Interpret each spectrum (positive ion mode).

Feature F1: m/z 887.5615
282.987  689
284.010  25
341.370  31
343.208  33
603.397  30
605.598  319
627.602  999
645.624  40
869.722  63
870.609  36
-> Tentative composition C47H84O13P+. A better scan would help confirm this. Elutes at 60.4 min.

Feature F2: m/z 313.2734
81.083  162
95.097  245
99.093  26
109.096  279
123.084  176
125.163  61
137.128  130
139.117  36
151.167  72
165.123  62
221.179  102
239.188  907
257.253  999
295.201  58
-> Tentative composition C19H37O3+. A better scan would help confirm this. Much of the strong signal is not assigned to this ion. Elutes at 60.0 min.

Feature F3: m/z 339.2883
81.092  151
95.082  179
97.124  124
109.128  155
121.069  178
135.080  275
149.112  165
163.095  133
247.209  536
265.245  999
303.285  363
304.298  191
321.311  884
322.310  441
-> The ion is C21H39O3+. A better scan would help confirm this. Much of the strong signal is not assigned to this ion. Elutes at 60.0 min.

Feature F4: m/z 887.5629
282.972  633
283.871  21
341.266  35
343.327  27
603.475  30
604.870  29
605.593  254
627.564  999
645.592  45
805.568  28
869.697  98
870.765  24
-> Tentatively the lipid PI 38:4 (C47H83O13P, [M+H]+). A better scan would help confirm this. Estimated probability 0.67. Elutes at 61.4 min.

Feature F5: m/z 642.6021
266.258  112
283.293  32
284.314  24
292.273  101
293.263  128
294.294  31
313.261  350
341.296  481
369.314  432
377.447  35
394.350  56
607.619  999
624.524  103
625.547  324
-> Tentative composition C39H80NO5+. Elutes at 60.1 min.

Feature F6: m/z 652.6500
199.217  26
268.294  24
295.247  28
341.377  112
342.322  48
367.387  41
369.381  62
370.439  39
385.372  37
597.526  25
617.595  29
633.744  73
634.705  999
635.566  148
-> Tentative composition C42H84NO3+. What was isolated is the M+2 isotope of that ion. Elutes at 61.0 min.

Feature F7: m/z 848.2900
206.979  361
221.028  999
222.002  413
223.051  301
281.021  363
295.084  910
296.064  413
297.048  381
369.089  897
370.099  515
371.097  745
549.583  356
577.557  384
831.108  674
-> Likely siloxane background ion. A better scan would help confirm this. Estimated probability 0.93. Elutes at 60.4 min.

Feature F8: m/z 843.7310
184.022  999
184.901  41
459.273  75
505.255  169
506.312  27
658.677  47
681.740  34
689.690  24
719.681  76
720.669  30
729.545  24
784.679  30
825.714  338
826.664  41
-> Tentative composition C49H100N2O6P+. A better scan would help confirm this. Much of the strong signal is not assigned to this ion. Elutes at 61.2 min.

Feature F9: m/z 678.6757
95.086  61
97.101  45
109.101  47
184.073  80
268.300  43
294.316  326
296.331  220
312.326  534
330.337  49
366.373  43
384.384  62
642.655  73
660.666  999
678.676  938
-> Tentatively the lipid Cer 44:1;O2 (C44H87NO3, [M+H]+). Estimated probability 0.65. Elutes at 61.1 min.
Fragment ions: m/z 95.086 C7H11+ | m/z 97.101 C7H13+ | m/z 109.101 C8H13+ | m/z 268.300 C18H38N+ | m/z 294.316 C20H40N+ | m/z 296.331 C20H42N+ | m/z 312.326 C20H42NO+ | m/z 330.337 C20H44NO2+ | m/z 366.373 C24H48NO+ | m/z 384.384 C24H50NO2+ | m/z 642.655 C44H84NO+ | m/z 660.666 C44H86NO2+ | m/z 678.676 C44H88NO3+ precursor

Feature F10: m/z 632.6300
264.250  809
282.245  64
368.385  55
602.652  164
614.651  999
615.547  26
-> The ion is C42H82NO2+. A better scan would help confirm this. Much of the strong signal is not assigned to this ion. Elutes at 60.6 min.

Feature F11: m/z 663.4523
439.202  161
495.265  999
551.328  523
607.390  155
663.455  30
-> Likely Tris(2,4-di-tert-butylphenyl)phosphate, CC(C)(C)c1ccc(OP(=O)(Oc2ccc(C(C)(C)C)cc2C(C)(C)C)Oc2ccc(C(C)(C)C)cc2C(C)(C)C)c(C(C)(C)C)c1 or a close isomer (C42H63O4P, [M+H]+). Likely class: Organic phosphoric acids and derivatives. Estimated probability 0.75. Elutes at 60.3 min.
Fragment ions: m/z 439.202 C26H32O4P+ | m/z 495.265 C30H40O4P+ | m/z 551.328 C34H48O4P+ | m/z 607.390 C38H56O4P+ | m/z 663.455 C42H64O4P+ precursor
Candidates for C42H63O4P [M+H]+, with the chance of each: 0.40 Tris(2,4-di-tert-butylphenyl)phosphate, CC(C)(C)c1ccc(OP(=O)(Oc2ccc(C(C)(C)C)cc2C(C)(C)C)Oc2ccc(C(C)(C)C)cc2C(C)(C)C)c(C(C)(C)C)c1 | 0.04 tris(3,5-ditert-butylphenyl) phosphate, CC(C)(C)c1cc(OP(=O)(Oc2cc(C(C)(C)C)cc(C(C)(C)C)c2)Oc2cc(C(C)(C)C)cc(C(C)(C)C)c2)cc(C(C)(C)C)c1 | 0.56 not listed

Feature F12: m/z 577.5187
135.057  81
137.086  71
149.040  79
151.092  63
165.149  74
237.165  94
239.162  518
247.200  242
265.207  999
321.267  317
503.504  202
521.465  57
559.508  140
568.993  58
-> The ion is C37H69O4+. A better scan would help confirm this. Elutes at 60.8 min.

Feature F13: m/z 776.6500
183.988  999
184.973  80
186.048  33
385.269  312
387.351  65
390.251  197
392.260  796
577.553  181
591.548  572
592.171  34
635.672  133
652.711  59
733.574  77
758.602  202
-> Tentative composition C44H91NO7P+. Elutes at 61.3 min.

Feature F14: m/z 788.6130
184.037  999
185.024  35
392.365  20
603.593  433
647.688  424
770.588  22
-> Tentatively the lipid PC 36:1 (C44H86NO8P, [M+H]+). A better scan would help confirm this. Estimated probability 0.70. Elutes at 60.8 min.
Fragment ions: m/z 184.037 C4H11NO5P+

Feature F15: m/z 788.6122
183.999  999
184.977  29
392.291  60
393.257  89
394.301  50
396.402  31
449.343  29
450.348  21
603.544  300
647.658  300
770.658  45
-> Tentative composition C44H87NO8P+. A better scan would help confirm this. Elutes at 59.8 min.

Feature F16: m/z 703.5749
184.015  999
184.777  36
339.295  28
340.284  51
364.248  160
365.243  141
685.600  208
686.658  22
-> Formula candidates: C39H80N2O6P+ (score 0.08, explains 69%). Elutes at 60.6 min.

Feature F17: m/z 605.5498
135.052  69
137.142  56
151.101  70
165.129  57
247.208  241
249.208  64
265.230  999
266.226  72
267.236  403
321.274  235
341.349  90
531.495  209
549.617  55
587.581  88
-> Tentative composition C39H73O4+. Elutes at 61.4 min.

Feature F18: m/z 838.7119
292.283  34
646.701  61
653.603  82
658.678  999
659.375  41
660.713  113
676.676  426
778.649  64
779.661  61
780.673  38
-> The ion is C50H96NO8+. A better scan would help confirm this. Elutes at 59.8 min.

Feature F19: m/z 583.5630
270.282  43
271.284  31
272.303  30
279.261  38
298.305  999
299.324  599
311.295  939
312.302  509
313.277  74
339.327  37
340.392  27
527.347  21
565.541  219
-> Tentative composition C37H75O4+. A better scan would help confirm this. Elutes at 60.0 min.

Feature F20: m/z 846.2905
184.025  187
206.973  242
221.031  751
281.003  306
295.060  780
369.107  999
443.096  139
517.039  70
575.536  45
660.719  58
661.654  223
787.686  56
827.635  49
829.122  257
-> Likely siloxane background ion. A better scan would help confirm this. Estimated probability 0.93. Elutes at 60.4 min.

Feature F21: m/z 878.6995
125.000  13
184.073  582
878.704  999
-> Likely formula C52H96NO7P ([M+H]+, ion C52H97NO7P+). Likely class: Glycerophospholipids. Estimated probability 0.81. Elutes at 59.8 min.
Fragment ions: m/z 184.073 C5H15NO4P+ | m/z 878.704 C52H97NO7P+ precursor

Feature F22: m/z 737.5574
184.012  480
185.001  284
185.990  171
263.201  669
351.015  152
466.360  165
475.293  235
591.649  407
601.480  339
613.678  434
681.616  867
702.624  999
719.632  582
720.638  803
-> Tentative composition C42H78N2O6P+. A better scan would help confirm this. Elutes at 60.6 min.

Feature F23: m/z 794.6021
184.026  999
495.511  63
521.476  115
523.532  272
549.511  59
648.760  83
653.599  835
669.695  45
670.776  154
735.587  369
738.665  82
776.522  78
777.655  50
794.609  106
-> Tentative composition C46H85NO7P+. A better scan would help confirm this. Elutes at 61.3 min.

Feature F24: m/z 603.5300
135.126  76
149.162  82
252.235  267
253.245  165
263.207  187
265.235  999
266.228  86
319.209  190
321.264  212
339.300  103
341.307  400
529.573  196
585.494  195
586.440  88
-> The ion is C39H71O4+. A better scan would help confirm this. Much of the strong signal is not assigned to this ion. Elutes at 61.0 min.

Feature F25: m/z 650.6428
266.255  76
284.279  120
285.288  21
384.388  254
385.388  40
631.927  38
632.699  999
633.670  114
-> Tentative composition C42H84NO3+. Elutes at 60.5 min.

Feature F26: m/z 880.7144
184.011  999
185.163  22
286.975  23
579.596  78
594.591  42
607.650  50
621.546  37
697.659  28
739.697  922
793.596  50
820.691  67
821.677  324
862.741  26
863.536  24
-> Tentative composition C52H99NO7P+. Likely class: Glycerophospholipids. A better scan would help confirm this. Estimated probability 0.81. Elutes at 60.7 min.
Fragment ions: m/z 739.697 C50H91O3+ | m/z 820.691 C50H95NO5P+ | m/z 821.677 C50H94O6P+

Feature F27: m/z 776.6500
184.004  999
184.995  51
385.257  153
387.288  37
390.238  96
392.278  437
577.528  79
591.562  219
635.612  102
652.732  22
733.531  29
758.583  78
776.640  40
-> Tentative composition C44H91NO7P+. A better scan would help confirm this. Elutes at 59.8 min.

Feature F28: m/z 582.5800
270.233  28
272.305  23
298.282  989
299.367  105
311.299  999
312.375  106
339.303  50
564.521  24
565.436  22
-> The ion is C37H76NO3+. A better scan would help confirm this. Elutes at 60.1 min.

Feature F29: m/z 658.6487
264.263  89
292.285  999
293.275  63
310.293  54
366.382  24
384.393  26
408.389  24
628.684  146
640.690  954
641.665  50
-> The ion is C44H84NO2+. A better scan would help confirm this. Much of the strong signal is not assigned to this ion. Elutes at 60.2 min.

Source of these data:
Organism or sample type: Homo sapiens
Mass spectrometer: LTQ Orbitrap Velos
Preparation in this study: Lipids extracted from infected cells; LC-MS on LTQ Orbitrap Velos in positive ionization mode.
Run details: method: lipidomics, positive ionization, LTQ Orbitrap Velos; dose: MOI 5; material: cells; treatment: icSARS-CoV delta ORF6 mutant infection; time: 0 h post-infection; strain: 2B4
Project: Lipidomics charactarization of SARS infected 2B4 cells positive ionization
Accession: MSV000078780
